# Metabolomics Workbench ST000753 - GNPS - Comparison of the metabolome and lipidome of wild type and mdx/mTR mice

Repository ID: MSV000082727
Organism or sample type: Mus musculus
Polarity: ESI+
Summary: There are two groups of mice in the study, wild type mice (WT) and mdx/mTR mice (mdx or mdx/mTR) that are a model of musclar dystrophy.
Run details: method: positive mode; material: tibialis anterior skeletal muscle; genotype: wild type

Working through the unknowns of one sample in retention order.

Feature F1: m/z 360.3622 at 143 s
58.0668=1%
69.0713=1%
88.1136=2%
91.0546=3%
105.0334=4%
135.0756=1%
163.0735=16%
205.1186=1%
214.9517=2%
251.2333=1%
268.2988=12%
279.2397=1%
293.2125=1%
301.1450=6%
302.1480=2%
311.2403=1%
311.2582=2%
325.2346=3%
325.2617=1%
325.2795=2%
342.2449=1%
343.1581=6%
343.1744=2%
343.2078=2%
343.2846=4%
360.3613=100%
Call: Ion formula C25H46N+; adduct and structure open.

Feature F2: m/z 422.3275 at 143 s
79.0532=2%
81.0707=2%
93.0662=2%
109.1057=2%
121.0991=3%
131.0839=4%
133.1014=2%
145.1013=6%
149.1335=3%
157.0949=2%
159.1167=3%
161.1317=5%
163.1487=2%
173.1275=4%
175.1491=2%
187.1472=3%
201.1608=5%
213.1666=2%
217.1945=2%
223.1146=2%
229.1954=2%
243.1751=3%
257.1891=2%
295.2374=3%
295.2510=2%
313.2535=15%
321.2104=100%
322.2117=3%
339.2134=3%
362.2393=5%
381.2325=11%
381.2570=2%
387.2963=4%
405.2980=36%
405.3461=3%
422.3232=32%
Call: Best ion formula, uncertain: C25H44NO4+. This scan alone may not settle the call. Much of the strong signal is not assigned to this ion.

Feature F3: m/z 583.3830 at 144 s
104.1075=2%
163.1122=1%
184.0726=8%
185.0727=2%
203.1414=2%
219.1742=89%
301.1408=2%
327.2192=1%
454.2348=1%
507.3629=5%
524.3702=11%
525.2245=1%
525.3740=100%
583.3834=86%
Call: Best ion formula, uncertain: C33H51N4O5+.

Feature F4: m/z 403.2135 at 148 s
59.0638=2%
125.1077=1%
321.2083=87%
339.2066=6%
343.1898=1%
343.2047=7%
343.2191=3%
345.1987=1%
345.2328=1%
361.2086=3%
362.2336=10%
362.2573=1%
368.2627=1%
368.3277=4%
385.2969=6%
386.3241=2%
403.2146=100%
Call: Tentative formulas, best first: C23H32ClN2O2+ (score 0.08, explains 53%). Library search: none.

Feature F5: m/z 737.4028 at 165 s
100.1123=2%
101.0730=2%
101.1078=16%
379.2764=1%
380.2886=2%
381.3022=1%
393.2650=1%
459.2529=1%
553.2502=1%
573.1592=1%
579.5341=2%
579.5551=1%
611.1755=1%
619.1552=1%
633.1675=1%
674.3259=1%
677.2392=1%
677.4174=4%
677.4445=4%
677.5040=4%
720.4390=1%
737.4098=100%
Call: Low-mass fragments fit 101.1078 C5H13N2+, 100.1123 C6H14N+. Formula: undetermined. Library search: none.

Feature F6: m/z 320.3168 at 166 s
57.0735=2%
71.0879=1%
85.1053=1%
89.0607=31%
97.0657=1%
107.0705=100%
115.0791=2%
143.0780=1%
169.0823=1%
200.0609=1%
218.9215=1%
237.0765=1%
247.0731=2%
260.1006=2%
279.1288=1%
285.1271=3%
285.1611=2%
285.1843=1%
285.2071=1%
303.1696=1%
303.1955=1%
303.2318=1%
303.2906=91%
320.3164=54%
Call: Precursor loses NH3 to 303.2906. Low-mass fragments fit 107.0705 C4H11O3+. Formula: undetermined. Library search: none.

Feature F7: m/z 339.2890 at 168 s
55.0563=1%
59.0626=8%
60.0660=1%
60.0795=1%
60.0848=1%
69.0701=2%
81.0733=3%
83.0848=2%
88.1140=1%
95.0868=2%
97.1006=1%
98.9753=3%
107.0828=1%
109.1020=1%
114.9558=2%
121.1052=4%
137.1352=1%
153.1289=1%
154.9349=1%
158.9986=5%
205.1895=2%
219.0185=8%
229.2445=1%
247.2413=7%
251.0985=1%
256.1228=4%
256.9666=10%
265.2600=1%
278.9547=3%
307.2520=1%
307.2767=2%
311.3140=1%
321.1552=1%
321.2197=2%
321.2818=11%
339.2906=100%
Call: Best ion formula, uncertain: C21H39O3+. May be an in-source fragment.

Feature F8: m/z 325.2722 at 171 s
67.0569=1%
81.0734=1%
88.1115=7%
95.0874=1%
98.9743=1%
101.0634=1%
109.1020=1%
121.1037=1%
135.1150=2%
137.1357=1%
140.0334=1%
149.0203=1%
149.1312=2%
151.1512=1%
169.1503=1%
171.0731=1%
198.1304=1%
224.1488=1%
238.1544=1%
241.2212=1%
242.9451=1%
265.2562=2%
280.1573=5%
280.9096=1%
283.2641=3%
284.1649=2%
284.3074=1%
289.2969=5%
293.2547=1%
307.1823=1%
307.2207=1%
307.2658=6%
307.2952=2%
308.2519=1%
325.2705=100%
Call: Low-mass fragments fit 109.1020 C8H13+, 88.1115 C5H14N+. Formula: undetermined. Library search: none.
